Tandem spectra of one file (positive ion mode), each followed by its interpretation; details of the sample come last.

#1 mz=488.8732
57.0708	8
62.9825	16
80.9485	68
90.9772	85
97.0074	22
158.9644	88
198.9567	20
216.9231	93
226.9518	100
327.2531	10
Reads as inorganic or metal-containing ion. Elutes at 1437 s. Collision energy 27.5.

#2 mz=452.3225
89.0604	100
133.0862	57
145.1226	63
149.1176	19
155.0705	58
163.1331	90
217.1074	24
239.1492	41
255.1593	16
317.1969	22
[M+NH4]+ of C22H42O8, probably Bis[2-(2-butoxyethoxy)ethyl] hexandioate, CCCCOCCOCCOC(=O)CCCCC(=O)OCCOCCOCCCC. Elutes at 1438 s. Collision energy 27.5.
Candidates for C22H42O8 [M+NH4]+, with the chance of each: Bis[2-(2-butoxyethoxy)ethyl] hexandioate, CCCCOCCOCCOC(=O)CCCCC(=O)OCCOCCOCCCC 72%; something else 28%
Fragment ions: m/z 239.1492 C10H23O6+; m/z 217.1074 C10H17O5+; m/z 163.1331 C8H19O3+ (*OCCOCCOCCCC); m/z 155.0705 C8H11O3+; m/z 149.1176 C7H17O3+; m/z 145.1226 C8H17O2+ (*CCOCCOCCCC); m/z 133.0862 C6H13O3+; m/z 89.0604 C4H9O2+

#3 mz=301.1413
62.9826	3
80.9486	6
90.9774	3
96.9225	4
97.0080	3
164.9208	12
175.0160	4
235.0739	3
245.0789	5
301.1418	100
Ion formula probably C16H22NaO4+. Elutes at 1439 s. Collision energy 27.5.

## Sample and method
Organism or sample type: Homo sapiens
MS platform: Thermo Q Exactive Orbitrap
Sample metadata: strain: TERT-hWA; material: Adipocyte spheroids; extract: hexane phase; treatment: adipogenic differentiation cocktail; time: day 12; method: hexane phase; reversed phase C18; positive mode
Study: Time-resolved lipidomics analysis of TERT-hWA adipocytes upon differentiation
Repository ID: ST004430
